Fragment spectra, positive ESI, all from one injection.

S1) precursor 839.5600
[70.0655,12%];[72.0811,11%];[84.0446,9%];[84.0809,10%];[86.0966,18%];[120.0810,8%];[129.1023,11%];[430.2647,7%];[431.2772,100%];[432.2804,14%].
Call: Low-mass fragments fit 120.0810 C8H10N+, 86.0966 C5H12N+, 84.0809 C5H10N+, 84.0446 C4H6NO+, 72.0811 C4H10N+, 70.0655 C4H8N+. Commonly read as 86.0966 (leucine or isoleucine immonium), though other structures fit. Elutes at 273 s.

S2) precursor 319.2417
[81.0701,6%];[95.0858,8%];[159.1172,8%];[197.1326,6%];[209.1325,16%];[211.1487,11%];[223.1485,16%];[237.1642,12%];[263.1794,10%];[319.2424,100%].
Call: Mass differences fit C4H8 to 263.1794. Low-mass fragments fit 159.1172 C12H15+, 95.0858 C7H11+, 81.0701 C6H9+. Elutes at 273 s.

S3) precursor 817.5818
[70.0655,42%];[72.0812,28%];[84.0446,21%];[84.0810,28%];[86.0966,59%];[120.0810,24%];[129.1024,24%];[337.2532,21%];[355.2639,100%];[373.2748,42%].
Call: Low-mass fragments fit 120.0810 C8H10N+, 86.0966 C5H12N+, 84.0810 C5H10N+, 84.0446 C4H6NO+, 72.0812 C4H10N+, 70.0655 C4H8N+. Commonly read as 120.0810 (phenylalanine immonium), 86.0966 (leucine or isoleucine immonium), 84.0810 (lysine or pipecolate immonium), though other structures fit. Elutes at 273 s.

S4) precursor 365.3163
[67.0547,9%] [C5H7+];[70.0655,22%] [C4H8N+];[72.0811,69%] [C4H10N+];[81.0701,11%] [C6H9+];[95.0856,11%] [C7H11+];[109.1015,6%] [C8H13+];[138.0553,8%] [C7H8NO2+];[348.2903,71%] [C22H38NO2+ (NH3 lost)];[349.2932,9%];[365.3169,100%] [C22H41N2O2+ precursor].
Call: A weak lead: FA 18:3;O amide of putrescine, C22H40N2O2, [M+H]+. Elutes at 274 s.

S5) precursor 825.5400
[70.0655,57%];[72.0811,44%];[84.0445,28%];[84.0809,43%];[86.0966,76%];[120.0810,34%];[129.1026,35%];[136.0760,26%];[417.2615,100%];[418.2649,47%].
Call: Low-mass fragments fit 136.0760 C8H10NO+, 120.0810 C8H10N+, 86.0966 C5H12N+, 84.0809 C5H10N+, 84.0445 C4H6NO+, 72.0811 C4H10N+, 70.0655 C4H8N+. Commonly read as 136.0760 (tyrosine immonium), 120.0810 (phenylalanine immonium), 86.0966 (leucine or isoleucine immonium), though other structures fit. Elutes at 274 s.

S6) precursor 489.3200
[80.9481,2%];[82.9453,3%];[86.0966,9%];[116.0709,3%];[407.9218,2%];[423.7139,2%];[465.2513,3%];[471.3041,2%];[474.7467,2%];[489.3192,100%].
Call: Low-mass fragments fit 116.0709 C5H10NO2+, 86.0966 C5H12N+. Commonly read as 86.0966 (leucine or isoleucine immonium), though other structures fit. Elutes at 274 s.

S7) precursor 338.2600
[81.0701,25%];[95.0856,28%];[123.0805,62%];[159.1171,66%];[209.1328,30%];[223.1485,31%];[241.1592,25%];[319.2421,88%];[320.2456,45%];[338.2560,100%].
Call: Low-mass fragments fit 159.1171 C12H15+, 123.0805 C8H11O+, 95.0856 C7H11+, 81.0701 C6H9+. Elutes at 274 s.

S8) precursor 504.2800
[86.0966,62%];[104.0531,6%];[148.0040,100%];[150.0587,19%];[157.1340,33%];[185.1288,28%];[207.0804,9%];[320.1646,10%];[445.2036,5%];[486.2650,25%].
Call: Low-mass fragments fit 157.1340 C8H17N2O+, 86.0966 C5H12N+. Commonly read as 86.0966 (leucine or isoleucine immonium), though other structures fit. Elutes at 274 s.

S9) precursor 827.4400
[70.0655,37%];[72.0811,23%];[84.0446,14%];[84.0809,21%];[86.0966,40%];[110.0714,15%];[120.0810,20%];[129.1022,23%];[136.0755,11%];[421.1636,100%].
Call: Low-mass fragments fit 120.0810 C8H10N+, 110.0714 C5H8N3+, 86.0966 C5H12N+, 84.0809 C5H10N+, 84.0446 C4H6NO+, 72.0811 C4H10N+, 70.0655 C4H8N+. Commonly read as 120.0810 (phenylalanine immonium), 86.0966 (leucine or isoleucine immonium), 84.0809 (lysine or pipecolate immonium), though other structures fit. Elutes at 275 s.

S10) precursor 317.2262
[95.0857,4%] [C7H11+];[119.0854,3%] [C9H11+ (C15H18 lost)];[209.1327,38%] [C16H17+ (C8H12 lost)];[210.1357,3%];[235.1487,9%] [C18H19+ (C6H10 lost)];[261.1646,4%] [C20H21+ (C4H8 lost)];[263.1798,7%] [C20H23+ (C4H6 lost)];[275.1790,5%] [C21H23+ (C3H6 lost)];[299.2004,7%];[317.2272,100%] [C24H29+ precursor].
Call: Ion formula probably C24H29+. Elutes at 276 s.

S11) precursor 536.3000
[70.0656,6%] [C4H8N+];[86.0968,8%] [C5H12N+];[120.0812,4%] [C8H10N+];[262.9136,4%];[431.9891,4%];[536.3044,100%] [C27H47NNaO6S+ precursor].
Call: Ion formula probably C27H47NNaO6S+. This scan alone may not settle the call. Elutes at 276 s.
Candidates for C27H47NO6S [M+Na]+, with the chance of each: COC1CCC2(C)C(C1)CC(O)C1C2CCC2(C)C(C(C)CCC(=O)NCCS(=O)(=O)O)CCC12 5%; CC(CCCC(=O)NCCS(=O)(=O)O)C1CCC2C1C(C)CC1C2C(O)CC2CC(O)CCC21C 4%; COC1CC2CC(O)CCC2(C)C2CCC3(C)C(C(C)CCC(=O)NCCS(=O)(=O)O)CCC3C12 3%; not listed 88%

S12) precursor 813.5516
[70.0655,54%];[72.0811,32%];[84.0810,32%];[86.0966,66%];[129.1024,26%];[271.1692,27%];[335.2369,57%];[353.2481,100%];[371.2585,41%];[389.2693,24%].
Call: Low-mass fragments fit 86.0966 C5H12N+, 84.0810 C5H10N+, 72.0811 C4H10N+, 70.0655 C4H8N+. Commonly read as 86.0966 (leucine or isoleucine immonium), 84.0810 (lysine or pipecolate immonium), 70.0655 (proline immonium), though other structures fit. Elutes at 276 s.

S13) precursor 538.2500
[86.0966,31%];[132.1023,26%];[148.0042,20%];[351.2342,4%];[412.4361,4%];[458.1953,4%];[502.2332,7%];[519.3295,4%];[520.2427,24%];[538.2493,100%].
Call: Low-mass fragments fit 132.1023 C6H14NO2+, 86.0966 C5H12N+. Commonly read as 86.0966 (leucine or isoleucine immonium), though other structures fit. Candidate ion formulas, none certain: C30H34F2N3O4+, score 0.17; C27H35F3N3O5+, score 0.11; C24H41KN3O8+, score 0.11. Elutes at 277 s.

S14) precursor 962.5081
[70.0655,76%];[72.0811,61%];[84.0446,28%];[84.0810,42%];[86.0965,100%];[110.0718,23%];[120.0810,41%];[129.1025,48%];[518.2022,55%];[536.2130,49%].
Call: Low-mass fragments fit 120.0810 C8H10N+, 86.0965 C5H12N+, 84.0810 C5H10N+, 84.0446 C4H6NO+, 72.0811 C4H10N+, 70.0655 C4H8N+. Commonly read as 120.0810 (phenylalanine immonium), 86.0965 (leucine or isoleucine immonium), 84.0810 (lysine or pipecolate immonium), though other structures fit. Elutes at 278 s.

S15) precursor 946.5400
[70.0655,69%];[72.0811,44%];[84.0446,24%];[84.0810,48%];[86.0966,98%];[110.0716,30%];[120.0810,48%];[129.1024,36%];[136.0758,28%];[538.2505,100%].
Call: Low-mass fragments fit 136.0758 C8H10NO+, 120.0810 C8H10N+, 110.0716 C5H8N3+, 86.0966 C5H12N+, 84.0810 C5H10N+, 84.0446 C4H6NO+, 72.0811 C4H10N+, 70.0655 C4H8N+. Commonly read as 136.0758 (tyrosine immonium), 120.0810 (phenylalanine immonium), 110.0716 (histidine immonium), though other structures fit. Elutes at 278 s.

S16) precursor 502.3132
[60.0448,3%] [C2H6NO+];[106.0499,13%] [C3H8NO3+];[147.1170,3%] [C11H15+];[159.1169,2%] [C12H15+];[161.1327,3%] [C12H17+];[379.3023,4%];[413.2689,14%] [C26H37O4+ (CH8NNaO2 lost)];[484.2968,4%];[484.3510,2%];[502.3138,100%] [C27H45NNaO6+ precursor].
Call: Ion formula probably C27H45NNaO6+. This scan alone may not settle the call. Elutes at 280 s.
Candidates for C27H45NO6 [M+Na]+, with the chance of each: Ala-CA, CC(NC(=O)CCC(C)C1CCC2C3C(O)CC4CC(O)CCC4(C)C3CC(O)C12C)C(=O)O 8%; COC(=O)CNC(=O)CCC(C)C1CCC2C3C(O)CC4CC(O)CCC4(C)C3CC(O)C12C (in silico) 3%; not listed 89%

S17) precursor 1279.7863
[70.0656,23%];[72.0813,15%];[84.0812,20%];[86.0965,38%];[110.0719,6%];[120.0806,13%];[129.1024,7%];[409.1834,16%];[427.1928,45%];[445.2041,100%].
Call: Low-mass fragments fit 120.0806 C8H10N+, 86.0965 C5H12N+, 84.0812 C5H10N+, 72.0813 C4H10N+, 70.0656 C4H8N+. Commonly read as 86.0965 (leucine or isoleucine immonium), 84.0812 (lysine or pipecolate immonium), 70.0656 (proline immonium), though other structures fit. Elutes at 280 s.

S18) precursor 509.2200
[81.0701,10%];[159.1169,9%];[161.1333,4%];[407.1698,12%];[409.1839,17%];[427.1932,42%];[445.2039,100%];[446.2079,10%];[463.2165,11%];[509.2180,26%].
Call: Mass differences fit CH2O2 to 463.2165, CH2O2 + H2O to 445.2039. Low-mass fragments fit 159.1169 C12H15+, 81.0701 C6H9+. Elutes at 281 s.

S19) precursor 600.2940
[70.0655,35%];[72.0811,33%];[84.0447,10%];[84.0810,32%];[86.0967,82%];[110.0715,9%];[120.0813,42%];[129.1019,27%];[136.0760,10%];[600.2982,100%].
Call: Low-mass fragments fit 136.0760 C8H10NO+, 120.0813 C8H10N+, 110.0715 C5H8N3+, 86.0967 C5H12N+, 84.0810 C5H10N+, 84.0447 C4H6NO+, 72.0811 C4H10N+, 70.0655 C4H8N+. Commonly read as 120.0813 (phenylalanine immonium), 86.0967 (leucine or isoleucine immonium), 84.0810 (lysine or pipecolate immonium), though other structures fit. Elutes at 284 s.

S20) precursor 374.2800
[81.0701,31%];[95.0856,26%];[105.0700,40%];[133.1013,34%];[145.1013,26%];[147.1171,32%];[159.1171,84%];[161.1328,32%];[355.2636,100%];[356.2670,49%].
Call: Low-mass fragments fit 161.1328 C12H17+, 159.1171 C12H15+, 147.1171 C11H15+, 145.1013 C11H13+, 133.1013 C10H13+, 105.0700 C8H9+, 95.0856 C7H11+, 81.0701 C6H9+. Elutes at 287 s.

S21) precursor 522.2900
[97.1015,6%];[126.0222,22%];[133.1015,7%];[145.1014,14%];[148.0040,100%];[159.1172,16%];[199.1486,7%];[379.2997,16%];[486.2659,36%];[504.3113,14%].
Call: Low-mass fragments fit 159.1172 C12H15+, 145.1014 C11H13+, 133.1015 C10H13+, 97.1015 C7H13+. Elutes at 289 s.

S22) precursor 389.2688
[81.0702,35%] [C6H9+];[95.0857,42%] [C7H11+];[107.0857,26%] [C8H11+];[135.1168,26%] [C10H15+];[157.1015,37%] [C12H13+];[159.1171,42%] [C12H15+];[335.2373,49%] [C24H31O+ (3 H2O lost)];[353.2483,100%] [C24H33O2+ (2 H2O lost)];[371.2590,46%] [C24H35O3+ (H2O lost)];[389.2688,79%] [C24H37O4+ precursor].
Call: [M+H-2H2O]+ of C24H40O6; probably CC(CCC(=O)O)C1CCC2C3C(O)C(O)C4CC(O)CCC4(C)C3CC(O)C12C or a near isomer. Elutes at 291 s.
Candidates, with the chance of each: 3beta,7alpha,12alpha-Trihydroxychol-5-en-24-oic Acid, CC(CCC(=O)O)C1CCC2C3C(O)C=C4CC(O)CCC4(C)C3CC(O)C12C as [M+H-H2O]+ 11%; CC(CCC(=O)O)C1CCC2C3C(O)C(O)C4CC(O)CCC4(C)C3CC(O)C12C as [M+H-2H2O]+ 5%; CC(CCC(=O)O)C1CCC2C3C(=O)C(O)C4CC(O)CCC4(C)C3CCC12C as [M+H-H2O]+ 4%; not listed 80%

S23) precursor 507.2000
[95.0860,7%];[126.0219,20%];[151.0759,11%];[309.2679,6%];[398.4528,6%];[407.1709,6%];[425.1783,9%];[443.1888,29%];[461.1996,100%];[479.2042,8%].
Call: Low-mass fragments fit 95.0860 C7H11+. Elutes at 292 s.

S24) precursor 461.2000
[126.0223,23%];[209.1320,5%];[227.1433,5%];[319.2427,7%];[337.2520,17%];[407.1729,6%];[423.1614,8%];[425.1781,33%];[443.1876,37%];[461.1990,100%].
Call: Mass differences fit 2 H2O to 425.1781. Candidate ion formulas, none certain: C26H26FN4O3+, score 0.25. Elutes at 293 s.

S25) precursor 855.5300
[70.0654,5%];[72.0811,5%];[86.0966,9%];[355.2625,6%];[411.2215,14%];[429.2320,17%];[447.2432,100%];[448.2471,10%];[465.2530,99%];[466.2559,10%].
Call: Low-mass fragments fit 86.0966 C5H12N+, 72.0811 C4H10N+, 70.0654 C4H8N+. Elutes at 295 s.

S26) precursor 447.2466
[130.0502,3%];[174.9906,2%];[391.1603,2%];[393.2103,12%];[410.1862,3%];[411.2214,35%] [C28H29NO2+•];[412.2241,5%];[429.2327,21%] [C28H30FN2O+ (H2O lost)];[430.2349,2%];[447.2452,100%] [C28H32FN2O2+ precursor].
Call: Ion formula probably C28H32FN2O2+. This scan alone may not settle the call. Elutes at 295 s.

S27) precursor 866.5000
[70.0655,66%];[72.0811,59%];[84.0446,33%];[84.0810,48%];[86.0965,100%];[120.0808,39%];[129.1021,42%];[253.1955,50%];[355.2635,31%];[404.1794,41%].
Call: Low-mass fragments fit 120.0808 C8H10N+, 86.0965 C5H12N+, 84.0810 C5H10N+, 84.0446 C4H6NO+, 72.0811 C4H10N+, 70.0655 C4H8N+. Commonly read as 120.0808 (phenylalanine immonium), 86.0965 (leucine or isoleucine immonium), 84.0810 (lysine or pipecolate immonium), though other structures fit. Elutes at 297 s.

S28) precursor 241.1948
[95.0856,6%] [C7H11+ (C11H14 lost)];[105.0700,7%] [C8H9+ (C10H16 lost)];[131.0856,9%] [C10H11+ (C8H14 lost)];[133.1014,8%] [C10H13+ (C8H12 lost)];[145.1014,13%] [C11H13+ (C7H12 lost)];[147.1169,9%] [C11H15+ (C7H10 lost)];[171.1169,7%] [C13H15+ (C5H10 lost)];[185.1326,11%] [C14H17+ (C4H8 lost)];[199.1482,9%] [C15H19+ (C3H6 lost)];[241.1953,100%] [C18H25+ precursor].
Call: Ion C18H25+, likely [M+H-2H2O]+ of C18H28O2; structure open. Elutes at 298 s.
Candidates, with the chance of each: 19 norandrosterone, CC12CCC3C4CCC(O)CC4CCC3C1CCC2=O as [M+H-2H2O]+ 26%; CC1=C2CCC3C4=C(CCC3C2CC1)CC(O)CC4 as [M+H-H2O]+ 8%; CC12CCC3C4=C(CCCC4)CCC3C1CCC2=O as [M+H-H2O]+ 3%; not listed 63%

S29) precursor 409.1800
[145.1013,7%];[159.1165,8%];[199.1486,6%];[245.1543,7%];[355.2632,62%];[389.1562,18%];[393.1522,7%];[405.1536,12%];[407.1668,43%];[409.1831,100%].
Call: Low-mass fragments fit 159.1165 C12H15+, 145.1013 C11H13+. Elutes at 299 s.

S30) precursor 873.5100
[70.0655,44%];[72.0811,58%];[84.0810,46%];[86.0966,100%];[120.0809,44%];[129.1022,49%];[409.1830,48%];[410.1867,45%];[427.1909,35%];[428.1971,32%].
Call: Low-mass fragments fit 120.0809 C8H10N+, 86.0966 C5H12N+, 84.0810 C5H10N+, 72.0811 C4H10N+, 70.0655 C4H8N+. Commonly read as 120.0809 (phenylalanine immonium), 86.0966 (leucine or isoleucine immonium), 84.0810 (lysine or pipecolate immonium), though other structures fit. Elutes at 301 s.

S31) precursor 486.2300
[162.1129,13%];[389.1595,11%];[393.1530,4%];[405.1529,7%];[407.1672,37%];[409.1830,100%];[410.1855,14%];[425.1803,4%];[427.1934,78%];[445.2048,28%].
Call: Low-mass fragments fit 162.1129 C7H16NO3+. Candidate ion formulas, none certain: C21H37NNaO10+, score 0.14. Elutes at 302 s.

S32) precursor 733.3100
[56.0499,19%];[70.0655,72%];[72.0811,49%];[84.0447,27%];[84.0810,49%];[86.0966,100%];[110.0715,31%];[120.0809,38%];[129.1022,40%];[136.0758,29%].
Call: Low-mass fragments fit 136.0758 C8H10NO+, 120.0809 C8H10N+, 110.0715 C5H8N3+, 86.0966 C5H12N+, 84.0810 C5H10N+, 84.0447 C4H6NO+, 72.0811 C4H10N+, 70.0655 C4H8N+, 56.0499 C3H6N+. Commonly read as 136.0758 (tyrosine immonium), 120.0809 (phenylalanine immonium), 110.0715 (histidine immonium), though other structures fit. Candidate ion formulas, none certain: C26H49N6O18+, score 0.22; C39H49N4O6S2+, score 0.18. Elutes at 302 s.

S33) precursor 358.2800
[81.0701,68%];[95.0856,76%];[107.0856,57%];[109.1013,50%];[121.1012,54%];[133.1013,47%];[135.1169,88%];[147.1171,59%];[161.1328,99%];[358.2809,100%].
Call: Low-mass fragments fit 147.1171 C11H15+, 135.1169 C10H15+, 133.1013 C10H13+, 121.1012 C9H13+, 109.1013 C8H13+, 107.0856 C8H11+, 95.0856 C7H11+, 81.0701 C6H9+. Elutes at 303 s.

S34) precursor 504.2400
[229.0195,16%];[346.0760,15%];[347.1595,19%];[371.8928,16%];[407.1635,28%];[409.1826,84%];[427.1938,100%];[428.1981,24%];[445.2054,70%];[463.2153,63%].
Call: Candidate ion formulas, none certain: C18H38N3O13+, score 0.30. Elutes at 303 s.

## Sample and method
Source: Mus musculus
Mass spectrometer: Q Exactive
Preparation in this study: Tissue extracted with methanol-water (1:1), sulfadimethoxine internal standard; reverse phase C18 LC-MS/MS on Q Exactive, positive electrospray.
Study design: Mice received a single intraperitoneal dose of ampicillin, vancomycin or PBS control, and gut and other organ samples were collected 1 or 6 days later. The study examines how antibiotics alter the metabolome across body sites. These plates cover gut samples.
Sample metadata: method: reverse phase C18, positive ESI, Q Exactive; material: ileum; extract: methanol-water (1:1)
Title: ABX 3D Mouse Plates 1-16
